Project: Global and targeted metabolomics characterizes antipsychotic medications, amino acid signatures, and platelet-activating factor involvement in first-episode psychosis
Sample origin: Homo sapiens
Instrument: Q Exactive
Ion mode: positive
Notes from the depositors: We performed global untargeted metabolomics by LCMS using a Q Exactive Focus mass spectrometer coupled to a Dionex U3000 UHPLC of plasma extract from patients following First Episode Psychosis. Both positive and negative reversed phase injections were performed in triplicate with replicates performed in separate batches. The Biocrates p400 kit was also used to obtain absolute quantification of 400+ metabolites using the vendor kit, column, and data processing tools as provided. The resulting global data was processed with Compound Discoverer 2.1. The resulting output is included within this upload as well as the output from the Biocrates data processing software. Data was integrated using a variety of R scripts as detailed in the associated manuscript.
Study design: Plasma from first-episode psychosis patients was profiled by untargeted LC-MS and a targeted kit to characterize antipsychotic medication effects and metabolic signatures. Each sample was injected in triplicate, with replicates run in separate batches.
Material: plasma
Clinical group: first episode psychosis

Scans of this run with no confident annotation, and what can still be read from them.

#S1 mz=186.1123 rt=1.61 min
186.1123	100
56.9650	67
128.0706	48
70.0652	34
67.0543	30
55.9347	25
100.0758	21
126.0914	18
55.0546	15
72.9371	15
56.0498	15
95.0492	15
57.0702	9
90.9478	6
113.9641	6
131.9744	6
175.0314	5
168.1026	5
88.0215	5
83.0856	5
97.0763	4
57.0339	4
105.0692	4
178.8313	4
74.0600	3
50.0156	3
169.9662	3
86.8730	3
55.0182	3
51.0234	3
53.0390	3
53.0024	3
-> Ion C9H16NO3+, likely [M+H]+ of C9H15NO3; structure open. This scan alone may not settle the call. Estimated probability 0.74.
Peak assignments: 51.0234 = C4H3+; 53.0024 = C3HO+; 53.0390 = C4H5+; 55.0182 = C3H3O+; 55.0546 = C4H7+; 56.0498 = C3H6N+; 57.0339 = C3H5O+; 57.0702 = C4H9+; 67.0543 = C5H7+; 70.0652 = C4H8N+; 74.0600 = C3H8NO+; 83.0856 = C6H11+; 95.0492 = C6H7O+; 100.0758 = C5H10NO+; 105.0692 = C8H9+; 126.0914 = C7H12NO+; 128.0706 = C6H10NO2+; 168.1026 = C9H14NO2+; 186.1123 = precursor

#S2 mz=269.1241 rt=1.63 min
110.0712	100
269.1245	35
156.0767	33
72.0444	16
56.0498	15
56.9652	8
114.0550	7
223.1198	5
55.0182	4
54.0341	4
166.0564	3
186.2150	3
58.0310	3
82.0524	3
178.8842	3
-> Likely N-Acetyl-L-carnosine, CC(=O)NCCC(=O)NC(Cc1cnc[nH]1)C(=O)O (C11H16N4O4, [M+H]+). Estimated probability 0.89.
Peak assignments: 54.0341 = C3H4N+; 55.0182 = C3H3O+; 56.0498 = C3H6N+; 72.0444 = C3H6NO+; 110.0712 = C5H8N3+ histidine immonium; 114.0550 = C5H8NO2+ from *C(=O)CCNC(C)=O; 156.0767 = C6H10N3O2+ from *NC(Cc1cnc[nH]1)C(=O)O; 223.1198 = C10H15N4O2+; 269.1245 = precursor
Possible structures for C11H16N4O4 [M+H]+ (probability): N-Acetyl-L-carnosine, CC(=O)NCCC(=O)NC(Cc1cnc[nH]1)C(=O)O (0.89); none of these (0.11)

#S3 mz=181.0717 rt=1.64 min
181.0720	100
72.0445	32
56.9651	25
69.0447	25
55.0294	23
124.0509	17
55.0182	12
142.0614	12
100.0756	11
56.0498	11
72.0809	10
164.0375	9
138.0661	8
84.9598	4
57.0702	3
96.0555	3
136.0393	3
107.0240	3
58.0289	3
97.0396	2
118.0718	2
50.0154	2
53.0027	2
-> Likely Theophylline, Cn1c(=O)c2[nH]cnc2n(C)c1=O (C7H8N4O2, [M+H]+). Likely class: Imidazopyrimidines. Estimated probability 0.78.
Peak assignments: 53.0027 = C3HO+; 55.0182 = C3H3O+; 55.0294 = C2H3N2+; 56.0498 = C3H6N+; 57.0702 = C4H9+; 58.0289 = C2H4NO+; 69.0447 = C3H5N2+; 72.0445 = C3H6NO+; 96.0555 = C4H6N3+; 97.0396 = C4H5N2O+; 107.0240 = C5H3N2O+; 124.0509 = C5H6N3O+; 138.0661 = C6H8N3O+; 142.0614 = C5H8N3O2+; 181.0720 = precursor
Possible structures for C7H8N4O2 [M+H]+ (probability): Theophylline, Cn1c(=O)c2[nH]cnc2n(C)c1=O (0.78); 1,7-dimethyl-9H-purine-6,8-dione, Cn1cnc2[nH]c(=O)n(C)c2c1=O (0.06); Paraxanthine, Cn1c(O)nc2ncn(C)c2c1=O (0.05); none of these (0.11)

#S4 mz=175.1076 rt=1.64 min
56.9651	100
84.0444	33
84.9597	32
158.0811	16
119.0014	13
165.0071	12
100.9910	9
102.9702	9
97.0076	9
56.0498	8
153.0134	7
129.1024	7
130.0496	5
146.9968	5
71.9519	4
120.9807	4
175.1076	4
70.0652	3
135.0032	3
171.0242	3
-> Ion formula C7H15N2O3+; adduct and structure open. Some main peaks are unassigned, so the spectrum may be mixed.

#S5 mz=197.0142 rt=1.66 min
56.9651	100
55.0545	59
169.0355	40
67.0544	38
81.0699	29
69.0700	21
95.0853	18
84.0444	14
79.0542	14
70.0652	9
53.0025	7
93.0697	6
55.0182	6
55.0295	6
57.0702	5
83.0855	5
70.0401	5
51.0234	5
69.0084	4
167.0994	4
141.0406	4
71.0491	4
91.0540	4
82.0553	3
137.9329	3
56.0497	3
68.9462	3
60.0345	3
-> Small ions: 55.0295 C2H3N2+.

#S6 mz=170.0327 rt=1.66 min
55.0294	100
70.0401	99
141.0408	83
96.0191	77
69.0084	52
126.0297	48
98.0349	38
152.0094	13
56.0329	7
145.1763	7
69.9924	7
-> Small ions: 98.0349 C3H4N3O+, 96.0191 C3H2N3O+, 70.0401 C2H4N3+, 69.0084 C2HN2O+, 55.0294 C2H3N2+.

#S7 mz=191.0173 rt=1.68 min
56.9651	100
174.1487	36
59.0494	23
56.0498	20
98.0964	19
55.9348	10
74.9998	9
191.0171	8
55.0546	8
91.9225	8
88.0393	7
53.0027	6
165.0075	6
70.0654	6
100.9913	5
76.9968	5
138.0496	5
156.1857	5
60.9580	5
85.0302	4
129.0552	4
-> Ion formula C5H4N4NaO3+; adduct and structure open. This ion alone may not settle the call. Some main peaks are unassigned, so the spectrum may be mixed.

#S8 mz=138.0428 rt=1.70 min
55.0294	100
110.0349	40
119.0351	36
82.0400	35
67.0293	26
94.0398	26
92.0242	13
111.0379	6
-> Small ions: 110.0349 C4H4N3O+, 94.0398 C4H4N3+, 92.0242 C4H2N3+, 82.0400 C3H4N3+, 67.0293 C3H3N2+, 55.0294 C2H3N2+.

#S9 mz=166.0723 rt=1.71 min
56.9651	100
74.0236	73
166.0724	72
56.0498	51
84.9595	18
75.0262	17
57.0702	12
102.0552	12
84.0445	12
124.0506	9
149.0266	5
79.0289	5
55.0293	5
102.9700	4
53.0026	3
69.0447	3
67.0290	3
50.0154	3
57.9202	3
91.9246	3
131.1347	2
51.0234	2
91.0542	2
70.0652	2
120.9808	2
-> Tentative composition C6H8N5O+. This spectrum alone may not be enough to confirm it.

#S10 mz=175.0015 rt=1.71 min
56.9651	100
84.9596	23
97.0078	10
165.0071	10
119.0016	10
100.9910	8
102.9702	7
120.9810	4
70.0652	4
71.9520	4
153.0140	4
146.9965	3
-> Tentative composition C5H4KN4O+. This ion alone may not settle the call. Some main peaks are unassigned, so the spectrum may be mixed.

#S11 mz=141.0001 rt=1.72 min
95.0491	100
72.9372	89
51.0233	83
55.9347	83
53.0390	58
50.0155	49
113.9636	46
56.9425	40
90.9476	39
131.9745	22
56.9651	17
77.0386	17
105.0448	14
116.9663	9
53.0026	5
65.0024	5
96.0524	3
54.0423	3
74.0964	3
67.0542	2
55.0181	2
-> Ion formula C6H5O2S+; adduct and structure open. Some main peaks are unassigned, so the spectrum may be mixed.

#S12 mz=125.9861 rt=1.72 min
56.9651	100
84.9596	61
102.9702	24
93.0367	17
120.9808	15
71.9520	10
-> Likely inorganic or metal-containing ion. Estimated probability 0.80.

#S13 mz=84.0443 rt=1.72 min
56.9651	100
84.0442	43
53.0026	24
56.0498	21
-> Tentative composition C4H6NO+. This scan alone may not settle the call. Some main peaks are unassigned, so the spectrum may be mixed.

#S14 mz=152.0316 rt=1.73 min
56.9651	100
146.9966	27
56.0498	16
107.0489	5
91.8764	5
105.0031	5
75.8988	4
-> Tentative composition C5H7NNaO3+. This ion alone may not settle the call. Some main peaks are unassigned, so the spectrum may be mixed.

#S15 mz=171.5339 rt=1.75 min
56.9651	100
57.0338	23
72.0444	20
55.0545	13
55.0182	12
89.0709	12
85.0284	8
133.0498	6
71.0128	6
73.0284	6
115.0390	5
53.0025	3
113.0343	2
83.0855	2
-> Unknown.

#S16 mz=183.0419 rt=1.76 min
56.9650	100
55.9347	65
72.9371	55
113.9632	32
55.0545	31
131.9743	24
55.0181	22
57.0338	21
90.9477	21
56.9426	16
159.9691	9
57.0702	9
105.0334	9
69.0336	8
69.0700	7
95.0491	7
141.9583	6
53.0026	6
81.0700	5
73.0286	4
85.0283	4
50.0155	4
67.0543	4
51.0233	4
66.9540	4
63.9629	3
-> Likely iron adduct ion: FeC3H15N2O3+. Estimated probability 0.77.
